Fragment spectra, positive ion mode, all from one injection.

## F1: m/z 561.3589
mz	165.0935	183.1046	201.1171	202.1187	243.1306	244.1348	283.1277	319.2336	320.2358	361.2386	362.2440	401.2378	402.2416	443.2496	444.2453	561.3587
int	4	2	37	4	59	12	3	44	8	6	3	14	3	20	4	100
label	-	-	-	-	C6H19N4O6+	-	-	C14H31N4O4+	-	-	-	-	-	C20H35N4O7+	C19H34N5O7+	precursor
Interpretation: [M+H]+ of C25H48N6O8; best candidate, uncertain: deferoxamine, CC(=O)N(O)CCCCCNC(=O)CCC(=O)N(O)CCCCCNC(=O)CCC(=O)N(O)CCCCCN. Estimated probability 0.55. RT 1.8 min.
Structure candidates for C25H48N6O8 [M+H]+, most likely first: deferoxamine, CC(=O)N(O)CCCCCNC(=O)CCC(=O)N(O)CCCCCNC(=O)CCC(=O)N(O)CCCCCN: 0.55; CC(=O)N(O)CCCCCNC(=O)CCC(=O)N(O)CCCCCN(CCCCCN)C(=O)CCC(=O)NO: 0.04; CC(=O)N(O)CCCCCNC(=O)CCC(=O)N(O)CCCCCN(O)C(=O)CCC(=O)NCCCCCN: 0.03; not listed: 0.38

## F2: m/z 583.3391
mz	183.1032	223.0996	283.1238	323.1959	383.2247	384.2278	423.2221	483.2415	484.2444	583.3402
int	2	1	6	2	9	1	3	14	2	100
label	C10H15O3+	-	-	-	-	-	-	C20H36N4NaO8+	-	precursor
Interpretation: [M+Na]+ of C25H48N6O8; best candidate, uncertain: deferoxamine, CC(=O)N(O)CCCCCNC(=O)CCC(=O)N(O)CCCCCNC(=O)CCC(=O)N(O)CCCCCN. Estimated probability 0.54. RT 1.8 min.
Structure candidates for C25H48N6O8 [M+Na]+, most likely first: deferoxamine, CC(=O)N(O)CCCCCNC(=O)CCC(=O)N(O)CCCCCNC(=O)CCC(=O)N(O)CCCCCN: 0.54; not listed: 0.46

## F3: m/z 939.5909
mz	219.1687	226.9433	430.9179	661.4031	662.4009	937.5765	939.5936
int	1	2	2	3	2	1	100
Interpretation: [M+Na]+ of C56H84O10, probably CC(C)(C)c1cc(CCC(=O)OCC(CO)(COC(=O)CCc2cc(C(C)(C)C)c(O)c(C(C)(C)C)c2)COC(=O)CCc2cc(C(C)(C)C)c(O)c(C(C)(C)C)c2)cc(C(C)(C)C)c1O. Estimated probability 0.72. RT 5.5 min.
Structure candidates for C56H84O10 [M+Na]+, most likely first: CC(C)(C)c1cc(CCC(=O)OCC(CO)(COC(=O)CCc2cc(C(C)(C)C)c(O)c(C(C)(C)C)c2)COC(=O)CCc2cc(C(C)(C)C)c(O)c(C(C)(C)C)c2)cc(C(C)(C)C)c1O: 0.72; not listed: 0.28

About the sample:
Source given for the study: Actinobacterial Strains
MS platform: Bruker micrOTOF-QIII
Preparation in this study: Bacterial strain extracts analysed by LC-MS on a Bruker micrOTOF-QIII.
Strain: CNT413
Method: Bruker micrOTOF-QIII
Material: Sediment
Title: Extracts and Metadata of 1000 Marine Actinobacterial Strains
